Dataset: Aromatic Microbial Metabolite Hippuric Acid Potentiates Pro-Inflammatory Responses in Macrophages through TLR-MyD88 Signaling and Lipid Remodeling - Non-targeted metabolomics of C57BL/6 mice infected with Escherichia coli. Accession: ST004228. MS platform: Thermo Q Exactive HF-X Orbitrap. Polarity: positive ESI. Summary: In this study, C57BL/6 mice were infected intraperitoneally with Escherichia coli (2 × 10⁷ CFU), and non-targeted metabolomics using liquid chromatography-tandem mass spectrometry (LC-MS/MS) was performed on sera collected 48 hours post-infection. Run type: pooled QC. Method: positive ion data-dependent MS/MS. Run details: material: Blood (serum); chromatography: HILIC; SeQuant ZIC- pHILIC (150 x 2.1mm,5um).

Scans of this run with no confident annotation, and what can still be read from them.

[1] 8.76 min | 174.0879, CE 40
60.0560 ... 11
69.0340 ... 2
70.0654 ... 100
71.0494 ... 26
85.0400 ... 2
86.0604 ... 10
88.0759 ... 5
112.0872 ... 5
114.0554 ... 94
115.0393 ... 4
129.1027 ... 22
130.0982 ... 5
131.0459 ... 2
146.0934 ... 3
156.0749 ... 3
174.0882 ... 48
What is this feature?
[M+H]+ of C6H11N3O3; best candidate, uncertain: 2-oxoarginine, N=C(N)NCCCC(=O)C(=O)O. Class: Carboxylic acids and derivatives. Estimated probability 0.69.
Peak assignments: 174.0882: precursor | 130.0982: C5H12N3O+ loss of CO2 | 115.0393: C5H7O3+ loss of CH5N3 | 114.0554: C5H8NO2+ loss of CH4N2O | 112.0872: C5H10N3+ loss of CH2O3 | 88.0759: C4H10NO+ loss of C2H2N2O2 | 86.0604: C4H8NO+ loss of C2H4N2O2 | 71.0494: C4H7O+ loss of C2H5N3O2 | 70.0654: C4H8N+ loss of C2H4N2O3
Structure candidates for C6H11N3O3 [M+H]+, most likely first: 69% 2-oxoarginine, N=C(N)NCCCC(=O)C(=O)O | 31% not listed

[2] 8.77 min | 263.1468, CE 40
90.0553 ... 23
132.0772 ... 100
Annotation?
Ion formula probably C8H19N6O4+. Estimated probability 0.56.
Peak assignments: 132.0772: C4H10N3O2+ loss of C4H9N3O2 | 90.0553: C3H8NO2+ loss of C5H11N5O2

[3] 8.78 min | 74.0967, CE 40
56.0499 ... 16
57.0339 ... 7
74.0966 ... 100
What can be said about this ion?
The ion is C4H12N+.

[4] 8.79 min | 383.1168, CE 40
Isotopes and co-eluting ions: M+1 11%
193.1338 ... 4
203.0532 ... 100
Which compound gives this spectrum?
Ion formula probably C12H24NaO12+. Estimated probability 0.71.
Peak assignments: 203.0532: C6H12NaO6+ loss of C6H12O6

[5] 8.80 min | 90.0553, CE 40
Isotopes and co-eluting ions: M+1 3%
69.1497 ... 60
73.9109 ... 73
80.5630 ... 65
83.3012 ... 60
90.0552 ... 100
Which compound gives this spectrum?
Ion formula probably C3H8NO2+. Possibly formed in the source. Some main peaks are unassigned, so the spectrum may be mixed.

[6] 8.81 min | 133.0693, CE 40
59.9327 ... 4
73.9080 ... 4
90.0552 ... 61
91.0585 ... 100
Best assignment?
The ion is C5H10NO3+. What was isolated is the M+1 isotope of that ion. The spectrum may be mixed.

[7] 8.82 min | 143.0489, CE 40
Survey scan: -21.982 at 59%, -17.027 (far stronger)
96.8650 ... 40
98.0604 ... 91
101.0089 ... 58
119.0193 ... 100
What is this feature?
The ion is C2H11N2O3S+. This ion alone may not settle the call. Some main peaks are unassigned, so the spectrum may be mixed.

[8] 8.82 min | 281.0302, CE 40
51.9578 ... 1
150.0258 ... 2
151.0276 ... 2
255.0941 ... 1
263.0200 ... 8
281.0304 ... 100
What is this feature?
Ion formula probably C12H9O8+. Estimated probability 0.83.
Peak assignments: 281.0304: precursor | 263.0200: C12H7O7+ loss of H2O
Structure candidates for C12H8O8 [M+H]+, most likely first: 8% 7-hydroxy-5-methoxy-2-oxochromene-3,6-dicarboxylic acid, COc1c(C(=O)O)c(O)cc2oc(=O)c(C(=O)O)cc12 | 3% 1,4,5,6,7,8-hexahydroxynaphthalene-2,3-dicarbaldehyde, O=Cc1c(C=O)c(O)c2c(O)c(O)c(O)c(O)c2c1O | 89% not listed

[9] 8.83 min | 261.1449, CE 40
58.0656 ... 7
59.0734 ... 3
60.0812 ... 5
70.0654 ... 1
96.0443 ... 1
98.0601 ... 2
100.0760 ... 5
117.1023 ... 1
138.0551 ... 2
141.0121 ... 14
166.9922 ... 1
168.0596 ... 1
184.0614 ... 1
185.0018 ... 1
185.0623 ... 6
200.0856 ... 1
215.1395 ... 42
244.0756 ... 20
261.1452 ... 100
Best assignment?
Ion formula probably C11H21N2O5+. Estimated probability 0.59.
Peak assignments: 261.1452: precursor | 215.1395: C10H19N2O3+ loss of CH2O2 | 138.0551: C7H8NO2+ loss of C4H13NO3 | 100.0760: C5H10NO+ loss of C6H11NO4 | 98.0601: C5H8NO+ loss of C6H13NO4 | 60.0812: C3H10N+ | 58.0656: C3H8N+

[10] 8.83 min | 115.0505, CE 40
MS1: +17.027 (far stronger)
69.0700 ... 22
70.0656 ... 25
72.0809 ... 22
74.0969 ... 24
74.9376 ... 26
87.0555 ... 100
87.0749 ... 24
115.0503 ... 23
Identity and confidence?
C4H7N2O2+; most likely C4H6N2O2 as [M+H]+. No structure assigned.

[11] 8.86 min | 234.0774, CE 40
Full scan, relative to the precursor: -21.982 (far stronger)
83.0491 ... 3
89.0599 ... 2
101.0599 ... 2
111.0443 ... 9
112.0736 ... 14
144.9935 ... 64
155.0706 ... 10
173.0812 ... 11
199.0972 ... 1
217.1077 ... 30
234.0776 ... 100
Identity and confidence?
C7H17NNaO4S+; most likely C7H17NO4S as [M+Na]+. No structure assigned. Estimated probability 0.76.
Peak assignments: 234.0776: precursor | 144.9935: C3H6NaO3S+ loss of C4H11NO | 112.0736: C4H11NNaO+ loss of C3H6O3S | 111.0443: C6H7O2+ loss of CH10NNaO2S | 83.0491: C5H7O+ loss of C2H10NNaO3S
Structure candidates for C7H17NO4S [M+Na]+, most likely first: 35% C[N+](C)(CCO)CCCS(=O)(=O)[O-] | 65% not listed

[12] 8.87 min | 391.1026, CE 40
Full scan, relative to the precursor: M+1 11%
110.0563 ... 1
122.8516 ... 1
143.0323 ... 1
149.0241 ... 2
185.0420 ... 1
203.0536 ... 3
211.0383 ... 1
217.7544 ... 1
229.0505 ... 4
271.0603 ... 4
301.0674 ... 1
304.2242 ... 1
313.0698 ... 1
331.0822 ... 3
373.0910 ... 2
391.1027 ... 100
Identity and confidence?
Precursor loses H2O to 373.0910, C2H4O2 to 331.0822, C6H10O5 to 229.0505, C6H12O6 to 211.0383. Formula: undetermined. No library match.

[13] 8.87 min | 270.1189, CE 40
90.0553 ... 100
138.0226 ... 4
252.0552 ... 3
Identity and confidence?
Ion formula probably C9H20NO8+. Estimated probability 0.80.
Peak assignments: 90.0553: C3H8NO2+ loss of C6H12O6

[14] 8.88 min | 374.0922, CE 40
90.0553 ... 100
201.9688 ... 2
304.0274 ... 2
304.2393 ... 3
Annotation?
Small ions: 90.0553 C3H8NO2+. Ranked ion formulas (unconfirmed): C15H20NO8S+ (72% of fragment height). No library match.

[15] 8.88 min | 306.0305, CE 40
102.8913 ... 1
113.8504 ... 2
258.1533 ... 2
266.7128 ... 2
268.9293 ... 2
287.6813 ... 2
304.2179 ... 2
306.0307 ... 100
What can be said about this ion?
Reads as inorganic or metal-containing ion. Estimated probability 0.65.

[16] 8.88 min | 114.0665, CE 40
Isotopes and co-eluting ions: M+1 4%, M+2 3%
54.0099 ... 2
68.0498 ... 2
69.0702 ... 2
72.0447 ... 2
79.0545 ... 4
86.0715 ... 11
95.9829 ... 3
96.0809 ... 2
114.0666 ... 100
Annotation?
[M+H]+ of C4H7N3O; best candidate, uncertain: Creatinine, CN1CC(=O)NC1=N. This scan alone may not settle the call. Estimated probability 0.65.
Peak assignments: 114.0666: precursor | 86.0715: C3H8N3+ loss of CO | 72.0447: C3H6NO+ loss of CH2N2
Structure candidates for C4H7N3O [M+H]+, most likely first: 65% Creatinine, CN1CC(=O)NC1=N | 35% not listed

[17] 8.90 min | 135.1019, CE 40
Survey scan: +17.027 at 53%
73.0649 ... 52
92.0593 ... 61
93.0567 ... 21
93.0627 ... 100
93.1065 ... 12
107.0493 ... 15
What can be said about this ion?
The ion is C6H15O3+. This scan alone may not settle the call. Some main peaks are unassigned, so the spectrum may be mixed.

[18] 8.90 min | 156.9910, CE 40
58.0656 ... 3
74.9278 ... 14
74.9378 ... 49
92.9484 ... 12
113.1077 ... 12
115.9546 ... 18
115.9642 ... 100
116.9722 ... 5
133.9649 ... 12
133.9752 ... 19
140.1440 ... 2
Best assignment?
Reads as inorganic or metal-containing ion. Estimated probability 0.80.

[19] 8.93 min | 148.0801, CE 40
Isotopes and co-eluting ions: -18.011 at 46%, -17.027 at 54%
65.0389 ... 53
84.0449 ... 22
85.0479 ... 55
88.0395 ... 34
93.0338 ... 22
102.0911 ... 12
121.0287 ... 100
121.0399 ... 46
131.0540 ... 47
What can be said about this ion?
Ion formula probably C5H11N2O3+. What was isolated is the M+1 isotope of that ion.

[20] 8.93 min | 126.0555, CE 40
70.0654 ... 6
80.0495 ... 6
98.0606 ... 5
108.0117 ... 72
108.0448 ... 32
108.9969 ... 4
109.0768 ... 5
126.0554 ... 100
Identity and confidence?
The ion is C6H8NO2+. Possibly formed in the source. The spectrum may be mixed.

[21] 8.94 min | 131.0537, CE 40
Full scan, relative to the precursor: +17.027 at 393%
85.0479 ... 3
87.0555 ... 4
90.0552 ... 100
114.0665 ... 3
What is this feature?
Ion formula probably C5H8NO3+. What was isolated is the M+1 isotope of that ion. Estimated probability 0.83.

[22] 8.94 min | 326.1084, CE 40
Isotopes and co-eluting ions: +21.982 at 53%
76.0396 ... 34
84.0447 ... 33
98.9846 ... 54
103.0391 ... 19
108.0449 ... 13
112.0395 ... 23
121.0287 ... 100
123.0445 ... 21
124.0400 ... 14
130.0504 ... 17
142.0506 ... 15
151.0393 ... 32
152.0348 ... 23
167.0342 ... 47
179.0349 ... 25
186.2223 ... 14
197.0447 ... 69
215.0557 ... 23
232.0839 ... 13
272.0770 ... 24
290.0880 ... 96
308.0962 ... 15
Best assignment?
[M+H]+ of C11H19NO10; best candidate, uncertain: N-Glycolylneuraminic acid, O=C(CO)NC1C(O)CC(O)(C(=O)O)OC1C(O)C(O)CO. Estimated probability 0.63.
Peak assignments: 290.0880: C11H16NO8+ loss of 2 H2O | 272.0770: C11H14NO7+ loss of 3 H2O | 215.0557: C9H11O6+ loss of C2H9NO4 | 197.0447: C9H9O5+ loss of C2H11NO5 | 179.0349: C9H7O4+ loss of C2H13NO6 | 167.0342: C8H7O4+ loss of C3H13NO6 | 152.0348: C7H6NO3+ loss of C4H14O7 | 151.0393: C8H7O3+ loss of C3H13NO7 | 142.0506: C6H8NO3+ loss of C5H12O7 | 130.0504: C5H8NO3+ loss of C6H12O7 | 124.0400: C6H6NO2+ | 123.0445: C7H7O2+ | 121.0287: C7H5O2+ | 112.0395: C5H6NO2+ | 108.0449: C6H6NO+ | 103.0391: C4H7O3+ | 84.0447: C4H6NO+ | 76.0396: C2H6NO2+
Structure candidates for C11H19NO10 [M+H]+, most likely first: 63% N-Glycolylneuraminic acid, O=C(CO)NC1C(O)CC(O)(C(=O)O)OC1C(O)C(O)CO | 6% O=C(CO)NC1C(O)CC(O)(C(=O)O)OC(C(O)CO)C1O | 5% NC1C(O)CC(OC(=O)CO)(C(=O)O)OC1C(O)C(O)CO | 5% O=C(CO)NC1(O)C(O)CC(C(=O)O)OC1C(O)C(O)CO | 4% O=C(CO)NC(C(O)CC(=O)C(=O)O)C(O)C(O)C(O)CO | 17% not listed
